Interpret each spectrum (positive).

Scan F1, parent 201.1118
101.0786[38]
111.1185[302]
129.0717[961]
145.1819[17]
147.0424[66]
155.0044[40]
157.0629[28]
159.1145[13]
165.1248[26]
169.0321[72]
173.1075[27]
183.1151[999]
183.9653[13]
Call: Best ion formula, uncertain: C10H17O4+. A better scan would help confirm this. Much of the strong signal is not assigned to this ion. Observed at 6.3 min.

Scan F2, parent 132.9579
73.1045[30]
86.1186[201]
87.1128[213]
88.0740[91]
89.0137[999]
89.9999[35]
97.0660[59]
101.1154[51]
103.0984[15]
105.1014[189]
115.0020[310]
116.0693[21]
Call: Reads as inorganic or metal-containing ion. A better scan would help confirm this. Observed at 6.3 min.

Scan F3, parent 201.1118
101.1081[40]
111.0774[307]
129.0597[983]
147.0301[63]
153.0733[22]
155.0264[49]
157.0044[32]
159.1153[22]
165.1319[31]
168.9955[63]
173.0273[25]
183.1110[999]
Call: Best ion formula, uncertain: C10H17O4+. A better scan would help confirm this. Much of the strong signal is not assigned to this ion. Observed at 6.3 min.

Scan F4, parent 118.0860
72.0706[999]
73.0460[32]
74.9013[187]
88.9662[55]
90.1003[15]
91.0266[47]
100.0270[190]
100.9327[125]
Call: Best ion formula, uncertain: C5H12NO2+. Much of the strong signal is not assigned to this ion. Observed at 6.4 min.

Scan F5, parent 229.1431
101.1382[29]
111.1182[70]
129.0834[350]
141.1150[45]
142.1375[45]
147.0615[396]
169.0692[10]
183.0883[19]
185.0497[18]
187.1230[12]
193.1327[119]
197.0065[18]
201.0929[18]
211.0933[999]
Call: Best ion formula, uncertain: C12H21O4+. A better scan would help confirm this. Much of the strong signal is not assigned to this ion. Observed at 6.4 min.

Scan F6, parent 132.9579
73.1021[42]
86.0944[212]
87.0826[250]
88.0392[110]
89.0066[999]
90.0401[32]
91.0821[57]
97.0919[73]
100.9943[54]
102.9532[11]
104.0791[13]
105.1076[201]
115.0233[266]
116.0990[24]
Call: Reads as inorganic or metal-containing ion. A better scan would help confirm this. Observed at 6.3 min.

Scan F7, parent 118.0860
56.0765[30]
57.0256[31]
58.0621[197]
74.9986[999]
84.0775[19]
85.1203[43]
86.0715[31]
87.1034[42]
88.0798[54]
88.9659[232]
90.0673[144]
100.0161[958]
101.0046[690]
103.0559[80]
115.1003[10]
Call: Best ion formula, uncertain: C5H12NO2+. A better scan would help confirm this. Much of the strong signal is not assigned to this ion. Observed at 6.3 min.

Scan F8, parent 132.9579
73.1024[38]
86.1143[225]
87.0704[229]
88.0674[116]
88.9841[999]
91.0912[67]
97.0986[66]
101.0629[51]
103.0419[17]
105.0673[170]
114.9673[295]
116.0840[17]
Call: Reads as inorganic or metal-containing ion. A better scan would help confirm this. Observed at 6.4 min.

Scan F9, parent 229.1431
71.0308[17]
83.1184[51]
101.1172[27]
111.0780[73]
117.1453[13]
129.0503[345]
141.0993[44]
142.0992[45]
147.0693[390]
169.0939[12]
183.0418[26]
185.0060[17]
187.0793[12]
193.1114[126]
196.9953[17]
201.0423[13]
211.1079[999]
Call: Composition C12H21O4+; not identified further. A better scan would help confirm this. Much of the strong signal is not assigned to this ion. Observed at 6.3 min.

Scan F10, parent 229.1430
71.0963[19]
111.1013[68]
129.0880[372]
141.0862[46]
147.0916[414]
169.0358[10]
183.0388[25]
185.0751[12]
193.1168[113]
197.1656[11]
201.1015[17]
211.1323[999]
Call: Best ion formula, uncertain: C12H21O4+. Observed at 6.3 min.
Annotated peaks: 211.1323 C12H19O3+ (loss of H2O)

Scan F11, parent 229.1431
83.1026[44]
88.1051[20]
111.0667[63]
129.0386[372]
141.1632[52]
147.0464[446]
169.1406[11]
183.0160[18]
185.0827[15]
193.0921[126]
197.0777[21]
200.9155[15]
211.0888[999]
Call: Best ion formula, uncertain: C12H21O4+. A better scan would help confirm this. Much of the strong signal is not assigned to this ion. Observed at 6.3 min.

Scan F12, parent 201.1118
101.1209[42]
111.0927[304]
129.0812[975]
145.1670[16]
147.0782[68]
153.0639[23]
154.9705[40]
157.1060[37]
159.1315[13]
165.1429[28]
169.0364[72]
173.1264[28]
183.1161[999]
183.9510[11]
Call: Best ion formula, uncertain: C10H17O4+. A better scan would help confirm this. Much of the strong signal is not assigned to this ion. Observed at 6.4 min.

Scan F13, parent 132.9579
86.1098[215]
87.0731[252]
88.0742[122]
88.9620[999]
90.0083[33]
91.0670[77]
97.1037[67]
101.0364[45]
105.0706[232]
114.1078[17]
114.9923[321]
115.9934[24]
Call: Reads as inorganic or metal-containing ion. A better scan would help confirm this. Observed at 6.3 min.

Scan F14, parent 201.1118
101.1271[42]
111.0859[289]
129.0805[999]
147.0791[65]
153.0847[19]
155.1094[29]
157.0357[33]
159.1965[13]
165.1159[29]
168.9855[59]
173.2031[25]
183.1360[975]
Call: Best ion formula, uncertain: C10H17O4+. A better scan would help confirm this. Much of the strong signal is not assigned to this ion. Observed at 6.3 min.

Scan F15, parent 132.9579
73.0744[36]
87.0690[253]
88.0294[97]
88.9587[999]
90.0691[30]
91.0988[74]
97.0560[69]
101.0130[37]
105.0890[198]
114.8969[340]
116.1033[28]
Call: Reads as inorganic or metal-containing ion. A better scan would help confirm this. Observed at 6.3 min.

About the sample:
Sample origin: Homo sapiens
Instrument: LTQ Orbitrap Velos (Thermo Scientific)
Sample: material: maternal plasma
Title: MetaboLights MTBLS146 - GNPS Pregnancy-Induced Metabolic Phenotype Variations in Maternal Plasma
